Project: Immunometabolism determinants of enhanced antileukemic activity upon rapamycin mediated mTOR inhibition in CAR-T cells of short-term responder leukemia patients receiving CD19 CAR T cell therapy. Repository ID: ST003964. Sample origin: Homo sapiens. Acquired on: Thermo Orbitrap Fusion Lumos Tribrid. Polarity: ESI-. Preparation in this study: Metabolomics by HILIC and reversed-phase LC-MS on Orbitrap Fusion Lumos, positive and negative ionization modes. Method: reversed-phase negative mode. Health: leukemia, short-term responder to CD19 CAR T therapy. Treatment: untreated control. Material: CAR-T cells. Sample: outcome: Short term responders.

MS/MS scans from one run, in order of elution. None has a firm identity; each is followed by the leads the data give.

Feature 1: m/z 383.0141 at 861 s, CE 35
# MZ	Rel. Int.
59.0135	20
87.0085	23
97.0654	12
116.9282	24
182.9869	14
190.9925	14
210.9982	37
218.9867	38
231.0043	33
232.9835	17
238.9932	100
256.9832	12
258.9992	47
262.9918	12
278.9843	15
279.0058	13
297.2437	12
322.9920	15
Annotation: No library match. Formula: undetermined. The spectrum may be mixed.

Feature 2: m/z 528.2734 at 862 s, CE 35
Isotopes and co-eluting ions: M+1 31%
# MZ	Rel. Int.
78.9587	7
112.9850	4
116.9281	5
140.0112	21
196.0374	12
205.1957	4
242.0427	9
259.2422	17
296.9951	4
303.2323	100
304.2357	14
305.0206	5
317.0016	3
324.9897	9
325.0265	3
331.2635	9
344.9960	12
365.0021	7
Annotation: Ion C26H43NO8P-, likely [M-H]- of C26H44NO8P; structure open.
Annotated peaks: 331.2635: C22H35O2-; 303.2323: C20H31O2-; 259.2422: C19H31-; 242.0427: C6H13NO7P-; 196.0374: C5H11NO5P-; 140.0112: C2H7NO4P-; 78.9587: O3P-

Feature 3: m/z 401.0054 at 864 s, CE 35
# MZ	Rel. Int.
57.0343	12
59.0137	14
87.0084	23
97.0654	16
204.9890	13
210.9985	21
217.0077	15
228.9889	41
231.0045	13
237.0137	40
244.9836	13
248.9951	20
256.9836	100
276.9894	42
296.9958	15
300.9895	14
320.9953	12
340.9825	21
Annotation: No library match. Formula: undetermined. The spectrum may be mixed.

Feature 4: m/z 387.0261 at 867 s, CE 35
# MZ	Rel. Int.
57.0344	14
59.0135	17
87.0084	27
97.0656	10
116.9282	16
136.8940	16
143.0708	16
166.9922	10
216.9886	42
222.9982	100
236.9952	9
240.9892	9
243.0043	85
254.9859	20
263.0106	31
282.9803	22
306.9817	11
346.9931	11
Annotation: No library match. Formula: undetermined. The spectrum may be mixed.

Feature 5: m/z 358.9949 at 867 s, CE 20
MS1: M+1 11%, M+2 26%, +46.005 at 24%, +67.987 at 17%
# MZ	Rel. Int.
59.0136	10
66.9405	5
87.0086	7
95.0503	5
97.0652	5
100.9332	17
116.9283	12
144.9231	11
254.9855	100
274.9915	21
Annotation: Likely inorganic or metal-containing ion.

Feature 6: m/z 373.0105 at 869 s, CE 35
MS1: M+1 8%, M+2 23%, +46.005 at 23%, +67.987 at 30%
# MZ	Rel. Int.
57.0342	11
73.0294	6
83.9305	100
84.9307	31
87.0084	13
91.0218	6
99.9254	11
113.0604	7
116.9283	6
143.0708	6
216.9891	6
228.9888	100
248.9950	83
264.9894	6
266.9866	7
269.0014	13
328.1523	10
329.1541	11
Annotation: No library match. Formula: undetermined.

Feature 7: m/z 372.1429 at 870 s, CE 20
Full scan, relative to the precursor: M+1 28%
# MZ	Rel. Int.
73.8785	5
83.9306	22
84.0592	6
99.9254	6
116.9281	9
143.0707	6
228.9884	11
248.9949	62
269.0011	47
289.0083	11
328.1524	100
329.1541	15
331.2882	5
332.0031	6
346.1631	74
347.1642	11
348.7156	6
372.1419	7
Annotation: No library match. Formula: undetermined. Precursor loses CO2 to 328.1524.

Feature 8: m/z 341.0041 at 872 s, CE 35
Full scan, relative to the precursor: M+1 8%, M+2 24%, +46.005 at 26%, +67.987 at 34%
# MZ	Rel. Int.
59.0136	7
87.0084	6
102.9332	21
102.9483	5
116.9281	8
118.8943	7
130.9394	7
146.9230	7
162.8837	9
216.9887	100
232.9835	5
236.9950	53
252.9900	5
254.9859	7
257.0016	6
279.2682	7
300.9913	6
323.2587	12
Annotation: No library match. Formula: undetermined.
